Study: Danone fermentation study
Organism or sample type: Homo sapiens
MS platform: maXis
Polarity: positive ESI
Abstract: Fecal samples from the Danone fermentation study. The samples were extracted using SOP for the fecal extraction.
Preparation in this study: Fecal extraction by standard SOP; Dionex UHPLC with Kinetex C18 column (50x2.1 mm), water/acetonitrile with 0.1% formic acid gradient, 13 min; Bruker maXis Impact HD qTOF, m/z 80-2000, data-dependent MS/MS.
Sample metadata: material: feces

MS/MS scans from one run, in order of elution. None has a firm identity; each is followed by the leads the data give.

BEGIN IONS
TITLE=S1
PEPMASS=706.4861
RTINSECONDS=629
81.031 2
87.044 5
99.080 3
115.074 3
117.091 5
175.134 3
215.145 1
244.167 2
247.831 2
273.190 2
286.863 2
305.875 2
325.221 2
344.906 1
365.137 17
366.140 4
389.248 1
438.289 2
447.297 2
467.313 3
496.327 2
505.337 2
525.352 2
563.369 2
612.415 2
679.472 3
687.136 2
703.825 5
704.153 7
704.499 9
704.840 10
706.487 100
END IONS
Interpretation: Losses from the precursor: HCN to 679.472. Small ions: 117.091 C6H13O2+, 87.044 C4H7O2+. No confident formula. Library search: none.

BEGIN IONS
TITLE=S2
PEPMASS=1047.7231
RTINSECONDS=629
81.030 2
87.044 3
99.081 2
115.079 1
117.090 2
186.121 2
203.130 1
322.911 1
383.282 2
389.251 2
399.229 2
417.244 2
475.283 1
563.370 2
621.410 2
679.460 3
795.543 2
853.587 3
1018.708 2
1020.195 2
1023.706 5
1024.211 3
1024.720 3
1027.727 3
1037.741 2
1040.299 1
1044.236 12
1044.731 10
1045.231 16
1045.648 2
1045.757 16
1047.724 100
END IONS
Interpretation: Small ions: 99.081 C6H11O+, 87.044 C4H7O2+. No confident formula. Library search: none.

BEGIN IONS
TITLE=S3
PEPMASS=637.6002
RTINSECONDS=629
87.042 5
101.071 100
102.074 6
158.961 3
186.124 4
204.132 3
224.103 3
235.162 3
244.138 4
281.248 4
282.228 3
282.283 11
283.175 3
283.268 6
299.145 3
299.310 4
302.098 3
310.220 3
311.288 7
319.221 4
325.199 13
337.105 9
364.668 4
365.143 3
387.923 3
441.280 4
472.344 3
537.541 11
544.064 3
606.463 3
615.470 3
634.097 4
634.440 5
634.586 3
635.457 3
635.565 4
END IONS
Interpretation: Likely inorganic or metal-containing ion. This scan alone may not settle the call.

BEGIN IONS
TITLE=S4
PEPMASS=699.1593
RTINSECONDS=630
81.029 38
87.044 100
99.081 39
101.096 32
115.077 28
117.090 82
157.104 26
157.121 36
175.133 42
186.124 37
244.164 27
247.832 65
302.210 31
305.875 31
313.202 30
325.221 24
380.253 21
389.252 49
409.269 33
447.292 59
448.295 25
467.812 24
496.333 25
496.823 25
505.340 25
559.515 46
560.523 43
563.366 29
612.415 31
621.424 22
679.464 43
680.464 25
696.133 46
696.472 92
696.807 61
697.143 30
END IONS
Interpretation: Small ions: 99.081 C6H11O+, 87.044 C4H7O2+. No confident formula. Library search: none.

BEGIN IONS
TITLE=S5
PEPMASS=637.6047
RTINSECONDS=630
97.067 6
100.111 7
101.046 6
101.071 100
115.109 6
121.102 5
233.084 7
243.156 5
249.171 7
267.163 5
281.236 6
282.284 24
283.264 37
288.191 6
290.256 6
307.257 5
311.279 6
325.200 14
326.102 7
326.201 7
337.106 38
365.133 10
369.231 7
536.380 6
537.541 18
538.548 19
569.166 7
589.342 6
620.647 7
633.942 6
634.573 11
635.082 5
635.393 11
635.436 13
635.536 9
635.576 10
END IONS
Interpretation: Small ions: 101.071 C4H9N2O+, 100.111 C6H14N+. No confident formula. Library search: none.

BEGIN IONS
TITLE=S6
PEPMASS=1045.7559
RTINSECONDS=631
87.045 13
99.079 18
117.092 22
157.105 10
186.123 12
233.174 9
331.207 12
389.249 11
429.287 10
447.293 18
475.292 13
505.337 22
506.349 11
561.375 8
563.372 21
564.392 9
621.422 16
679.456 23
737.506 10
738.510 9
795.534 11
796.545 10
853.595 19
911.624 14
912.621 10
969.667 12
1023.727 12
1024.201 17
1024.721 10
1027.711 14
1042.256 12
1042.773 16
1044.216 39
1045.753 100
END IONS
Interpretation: Small ions: 117.092 C6H13O2+, 87.045 C4H7O2+. No confident formula. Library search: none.

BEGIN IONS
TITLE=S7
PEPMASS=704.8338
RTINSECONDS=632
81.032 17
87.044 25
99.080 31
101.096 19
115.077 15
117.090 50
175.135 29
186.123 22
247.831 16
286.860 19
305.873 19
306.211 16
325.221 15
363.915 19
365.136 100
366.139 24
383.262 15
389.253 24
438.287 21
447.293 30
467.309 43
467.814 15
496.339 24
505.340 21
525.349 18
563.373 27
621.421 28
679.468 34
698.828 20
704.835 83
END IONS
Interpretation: Small ions: 101.096 C6H13O+, 99.080 C6H11O+, 87.044 C4H7O2+. No confident formula. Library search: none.

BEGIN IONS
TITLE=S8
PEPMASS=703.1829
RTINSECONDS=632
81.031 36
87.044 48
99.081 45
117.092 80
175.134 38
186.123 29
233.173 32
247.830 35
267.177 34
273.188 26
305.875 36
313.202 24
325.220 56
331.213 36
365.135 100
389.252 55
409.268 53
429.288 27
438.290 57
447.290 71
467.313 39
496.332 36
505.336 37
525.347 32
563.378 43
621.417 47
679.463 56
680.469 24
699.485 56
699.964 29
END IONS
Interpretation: Small ions: 117.092 C6H13O2+, 87.044 C4H7O2+. No confident formula. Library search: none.
